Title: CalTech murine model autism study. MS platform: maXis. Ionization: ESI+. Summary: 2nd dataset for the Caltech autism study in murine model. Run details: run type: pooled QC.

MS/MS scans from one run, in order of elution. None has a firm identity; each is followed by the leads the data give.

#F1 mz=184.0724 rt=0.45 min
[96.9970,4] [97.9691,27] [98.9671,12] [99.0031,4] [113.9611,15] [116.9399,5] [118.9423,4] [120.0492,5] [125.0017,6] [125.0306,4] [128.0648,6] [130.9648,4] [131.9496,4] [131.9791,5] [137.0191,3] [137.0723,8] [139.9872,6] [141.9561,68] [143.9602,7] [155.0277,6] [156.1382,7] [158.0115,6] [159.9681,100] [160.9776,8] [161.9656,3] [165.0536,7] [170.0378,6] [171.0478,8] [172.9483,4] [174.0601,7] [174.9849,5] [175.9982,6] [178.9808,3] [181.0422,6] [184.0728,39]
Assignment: Best ion formula, uncertain: C5H15NO4P+. This scan alone may not settle the call. Much of the strong signal is not assigned to this ion.

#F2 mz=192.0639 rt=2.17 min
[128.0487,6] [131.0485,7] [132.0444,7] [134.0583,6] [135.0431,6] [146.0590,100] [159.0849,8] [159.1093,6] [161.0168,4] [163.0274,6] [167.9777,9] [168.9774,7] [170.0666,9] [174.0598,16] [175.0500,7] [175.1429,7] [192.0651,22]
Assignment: Likely (2-oxo-2,3-dihydro-1H-indol-3-yl)acetic acid, O=C(O)CC1C(O)=Nc2ccccc21 (C10H9NO3, [M+H]+). Class: Indoles and derivatives. This scan alone may not settle the call.
Structure candidates for C10H9NO3 [M+H]+, most likely first: 0.71 (2-oxo-2,3-dihydro-1H-indol-3-yl)acetic acid, O=C(O)CC1C(O)=Nc2ccccc21; 0.03 4-hydroxy-1,2-dihydroquinoline-2-carboxylic acid, O=C(O)C1C=C(O)c2ccccc2N1; 0.26 none of these
Peak assignments: 128.0487: C9H6N+ loss of CH2O2 + H2O; 131.0485: C9H7O+ loss of CH3NO2; 132.0444: C8H6NO+ from *C1C(O)=Nc2ccccc21; 135.0431: C8H7O2+ loss of C2H3NO; 146.0590: C9H8NO+ loss of CH2O2; 192.0651: C10H10NO3+ precursor

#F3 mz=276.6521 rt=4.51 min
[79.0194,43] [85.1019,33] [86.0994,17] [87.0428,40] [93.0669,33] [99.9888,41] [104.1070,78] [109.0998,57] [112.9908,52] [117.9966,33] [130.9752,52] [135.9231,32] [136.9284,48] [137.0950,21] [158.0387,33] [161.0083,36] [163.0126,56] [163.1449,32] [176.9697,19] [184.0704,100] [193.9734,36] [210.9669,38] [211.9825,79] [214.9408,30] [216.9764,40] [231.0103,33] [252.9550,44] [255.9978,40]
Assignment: No annotation.

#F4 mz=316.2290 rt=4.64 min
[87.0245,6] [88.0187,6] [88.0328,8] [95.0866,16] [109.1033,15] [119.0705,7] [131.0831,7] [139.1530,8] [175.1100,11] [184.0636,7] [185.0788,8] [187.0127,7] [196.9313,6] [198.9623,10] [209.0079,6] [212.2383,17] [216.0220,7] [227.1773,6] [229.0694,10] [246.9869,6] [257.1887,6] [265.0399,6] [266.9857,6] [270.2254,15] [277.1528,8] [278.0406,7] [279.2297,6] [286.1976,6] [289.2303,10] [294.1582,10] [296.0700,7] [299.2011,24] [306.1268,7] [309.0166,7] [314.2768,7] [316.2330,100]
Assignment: Formula candidates: C20H30NO2+ (score 0.26, explains 26%). Precursor loses NH3 to 299.2011. Low-mass fragments fit 95.0866 C7H11+.

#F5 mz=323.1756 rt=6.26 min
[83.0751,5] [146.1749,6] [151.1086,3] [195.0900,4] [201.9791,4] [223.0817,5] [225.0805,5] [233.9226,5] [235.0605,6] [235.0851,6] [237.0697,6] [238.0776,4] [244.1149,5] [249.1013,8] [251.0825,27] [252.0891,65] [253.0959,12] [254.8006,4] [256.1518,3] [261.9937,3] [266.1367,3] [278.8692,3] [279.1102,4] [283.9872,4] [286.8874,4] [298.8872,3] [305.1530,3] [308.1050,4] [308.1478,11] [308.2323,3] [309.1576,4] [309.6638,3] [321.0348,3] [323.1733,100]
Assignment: Tentatively 1-(methylamino)-4-(pentylamino)anthracene-9,10-dione, CCCCCNc1ccc(NC)c2c1C(=O)c1ccccc1C2=O or a related isomer (C20H22N2O2, [M+H]+). Class: Anthracenes.
Structure candidates for C20H22N2O2 [M+H]+, most likely first: 0.16 1-(methylamino)-4-(pentylamino)anthracene-9,10-dione, CCCCCNc1ccc(NC)c2c1C(=O)c1ccccc1C2=O; 0.84 none of these
Peak assignments: 195.0900: C13H11N2+ loss of C7H12O2; 235.0851: C15H11N2O+ loss of C5H12O; 249.1013: C16H13N2O+ loss of C4H10O; 251.0825: C15H11N2O2+ loss of C5H12; 253.0959: C15H13N2O2+ loss of C5H10; 279.1102: C17H15N2O2+ loss of C3H8; 309.1576: C19H21N2O2+ loss of CH2; 323.1733: C20H23N2O2+ precursor

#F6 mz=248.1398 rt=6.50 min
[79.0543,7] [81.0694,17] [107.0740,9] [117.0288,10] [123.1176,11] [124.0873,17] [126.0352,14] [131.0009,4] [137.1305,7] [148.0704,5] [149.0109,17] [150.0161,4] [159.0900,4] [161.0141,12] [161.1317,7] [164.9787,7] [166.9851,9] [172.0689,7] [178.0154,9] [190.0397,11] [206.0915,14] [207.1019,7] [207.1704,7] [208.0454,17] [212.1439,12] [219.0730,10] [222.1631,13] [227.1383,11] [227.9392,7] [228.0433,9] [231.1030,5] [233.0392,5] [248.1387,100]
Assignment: Precursor loses C3H6 to 206.0915. Low-mass fragments fit 123.1176 C9H15+, 81.0694 C6H9+, 79.0543 C6H7+.

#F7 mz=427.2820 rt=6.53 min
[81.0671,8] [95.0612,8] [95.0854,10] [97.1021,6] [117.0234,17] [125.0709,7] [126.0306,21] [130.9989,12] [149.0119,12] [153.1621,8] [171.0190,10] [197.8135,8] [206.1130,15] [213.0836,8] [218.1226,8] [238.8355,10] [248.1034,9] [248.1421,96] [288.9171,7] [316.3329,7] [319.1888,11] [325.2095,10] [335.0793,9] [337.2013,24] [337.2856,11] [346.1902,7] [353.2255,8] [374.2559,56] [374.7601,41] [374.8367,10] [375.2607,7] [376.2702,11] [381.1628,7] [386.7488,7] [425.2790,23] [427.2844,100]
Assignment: Low-mass fragments fit 97.1021 C7H13+, 95.0854 C7H11+, 95.0612 C5H7N2+.

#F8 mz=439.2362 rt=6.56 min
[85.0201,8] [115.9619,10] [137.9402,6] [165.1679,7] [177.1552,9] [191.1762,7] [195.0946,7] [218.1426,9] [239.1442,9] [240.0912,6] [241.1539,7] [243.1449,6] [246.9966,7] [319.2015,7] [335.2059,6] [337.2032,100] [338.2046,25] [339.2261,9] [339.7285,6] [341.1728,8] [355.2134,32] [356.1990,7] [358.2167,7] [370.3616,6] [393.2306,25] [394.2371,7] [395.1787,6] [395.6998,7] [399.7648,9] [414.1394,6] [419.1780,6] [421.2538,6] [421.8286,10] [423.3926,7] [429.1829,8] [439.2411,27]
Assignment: Formula candidates: C24H31N4O4+ (score 0.08, explains 71%). Precursor loses CH2O2 to 393.2306.

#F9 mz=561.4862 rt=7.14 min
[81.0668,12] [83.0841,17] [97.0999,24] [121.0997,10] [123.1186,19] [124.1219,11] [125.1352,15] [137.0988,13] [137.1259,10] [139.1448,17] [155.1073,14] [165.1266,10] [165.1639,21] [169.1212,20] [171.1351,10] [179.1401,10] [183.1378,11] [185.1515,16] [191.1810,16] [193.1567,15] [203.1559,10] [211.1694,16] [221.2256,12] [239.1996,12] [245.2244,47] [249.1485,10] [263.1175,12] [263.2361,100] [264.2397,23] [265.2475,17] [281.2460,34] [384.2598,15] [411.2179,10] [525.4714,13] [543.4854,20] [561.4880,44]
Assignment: Best ion formula, uncertain: C36H65O4+.
Peak assignments: 83.0841: C6H11+; 97.0999: C7H13+; 121.0997: C9H13+; 155.1073: C9H15O2+; 165.1266: C11H17O+; 165.1639: C12H21+; 169.1212: C10H17O2+; 183.1378: C11H19O2+; 193.1567: C13H21O+; 211.1694: C13H23O2+; 221.2256: C16H29+; 239.1996: C15H27O2+; 245.2244: C18H29+; 249.1485: C15H21O3+; 263.2361: C18H31O+; 281.2460: C18H33O2+; 561.4880: C36H65O4+ precursor

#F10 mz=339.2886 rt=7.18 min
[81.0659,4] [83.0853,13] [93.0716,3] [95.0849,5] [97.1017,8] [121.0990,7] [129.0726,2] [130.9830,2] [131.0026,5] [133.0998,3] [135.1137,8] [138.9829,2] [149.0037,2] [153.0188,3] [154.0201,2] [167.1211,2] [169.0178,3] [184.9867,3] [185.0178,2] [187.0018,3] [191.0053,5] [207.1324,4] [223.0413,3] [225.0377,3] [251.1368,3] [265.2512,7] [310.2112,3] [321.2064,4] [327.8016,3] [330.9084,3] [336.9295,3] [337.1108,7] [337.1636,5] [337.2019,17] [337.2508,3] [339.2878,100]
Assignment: Best ion formula, uncertain: C21H39O3+.

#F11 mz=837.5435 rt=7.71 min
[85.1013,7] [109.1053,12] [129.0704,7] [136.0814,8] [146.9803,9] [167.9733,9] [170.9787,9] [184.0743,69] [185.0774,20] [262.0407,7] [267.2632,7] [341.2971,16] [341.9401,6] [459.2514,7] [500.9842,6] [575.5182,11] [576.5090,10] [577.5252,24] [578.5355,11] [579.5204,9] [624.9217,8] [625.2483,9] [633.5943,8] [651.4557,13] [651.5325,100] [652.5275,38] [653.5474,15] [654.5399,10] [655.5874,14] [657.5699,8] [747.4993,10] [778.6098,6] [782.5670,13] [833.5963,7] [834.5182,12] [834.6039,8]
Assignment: Probably PS 40:6, C46H78NO10P, as [M+H]+. The selected precursor is its M+1 isotope peak.

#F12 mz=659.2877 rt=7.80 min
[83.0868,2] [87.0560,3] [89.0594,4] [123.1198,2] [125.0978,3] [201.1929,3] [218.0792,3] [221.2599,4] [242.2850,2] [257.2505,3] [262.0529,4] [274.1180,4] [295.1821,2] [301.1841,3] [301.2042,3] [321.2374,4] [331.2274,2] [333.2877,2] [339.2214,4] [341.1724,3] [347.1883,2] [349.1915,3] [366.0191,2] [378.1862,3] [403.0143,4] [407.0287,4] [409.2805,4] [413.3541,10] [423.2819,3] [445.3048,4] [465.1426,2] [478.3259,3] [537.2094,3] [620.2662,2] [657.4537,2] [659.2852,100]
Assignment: Low-mass fragments fit 89.0594 C4H9O2+, 87.0560 C3H7N2O+.

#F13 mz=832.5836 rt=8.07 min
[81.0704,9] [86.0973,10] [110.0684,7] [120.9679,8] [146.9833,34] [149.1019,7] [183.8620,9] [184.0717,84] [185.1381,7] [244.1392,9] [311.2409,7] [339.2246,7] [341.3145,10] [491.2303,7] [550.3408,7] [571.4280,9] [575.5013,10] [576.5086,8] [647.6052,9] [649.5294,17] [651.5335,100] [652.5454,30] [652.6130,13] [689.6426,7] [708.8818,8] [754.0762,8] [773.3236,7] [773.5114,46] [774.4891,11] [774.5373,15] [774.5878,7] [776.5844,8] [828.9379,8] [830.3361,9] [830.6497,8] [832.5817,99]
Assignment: Probably PC 38:4, C46H84NO8P, as [M+Na]+. This ion alone may not settle the call.
Peak assignments: 81.0704: C6H9+; 86.0973: C5H12N+; 120.9679: C2H2O4P+; 146.9833: C4H4O4P+; 647.6052: C44H80NaO+ loss of C2H4NO7P; 773.5114: C43H75NaO8P+ loss of C3H9N; 832.5817: C46H84NNaO8P+ precursor

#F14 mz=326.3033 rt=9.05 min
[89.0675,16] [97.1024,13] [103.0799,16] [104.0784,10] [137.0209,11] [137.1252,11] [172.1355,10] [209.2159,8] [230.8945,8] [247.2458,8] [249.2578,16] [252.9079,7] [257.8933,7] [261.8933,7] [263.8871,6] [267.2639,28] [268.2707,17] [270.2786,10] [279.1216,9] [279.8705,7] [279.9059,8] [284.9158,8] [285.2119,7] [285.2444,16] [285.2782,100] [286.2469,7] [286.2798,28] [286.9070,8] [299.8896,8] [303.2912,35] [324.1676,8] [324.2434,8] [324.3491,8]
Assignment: Best ion formula, uncertain: C20H40NO2+. Much of the strong signal is not assigned to this ion.

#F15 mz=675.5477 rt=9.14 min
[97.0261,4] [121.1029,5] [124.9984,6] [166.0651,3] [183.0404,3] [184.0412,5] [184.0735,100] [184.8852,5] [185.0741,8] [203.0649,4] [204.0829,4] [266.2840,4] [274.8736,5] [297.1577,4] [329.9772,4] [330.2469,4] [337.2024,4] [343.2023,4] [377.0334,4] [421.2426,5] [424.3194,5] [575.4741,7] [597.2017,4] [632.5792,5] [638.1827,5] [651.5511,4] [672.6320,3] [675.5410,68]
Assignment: A weak lead: SM 32:1;O2, C37H75N2O6P, [M+H]+.
Peak assignments: 184.0735: C5H15NO4P+; 421.2426: C19H38N2O6P+; 424.3194: C21H47NO5P+; 675.5410: C37H76N2O6P+ precursor

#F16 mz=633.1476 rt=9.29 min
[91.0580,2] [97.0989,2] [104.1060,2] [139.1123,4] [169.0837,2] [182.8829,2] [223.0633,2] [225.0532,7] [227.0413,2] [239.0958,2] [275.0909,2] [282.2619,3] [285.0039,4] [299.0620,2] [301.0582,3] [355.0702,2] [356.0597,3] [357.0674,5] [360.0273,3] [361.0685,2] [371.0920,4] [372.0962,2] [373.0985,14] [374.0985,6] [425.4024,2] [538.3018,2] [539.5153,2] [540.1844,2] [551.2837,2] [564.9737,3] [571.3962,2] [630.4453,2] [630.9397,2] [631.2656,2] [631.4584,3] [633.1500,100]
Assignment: Low-mass fragments fit 139.1123 C9H15O+, 104.1060 C5H14NO+.
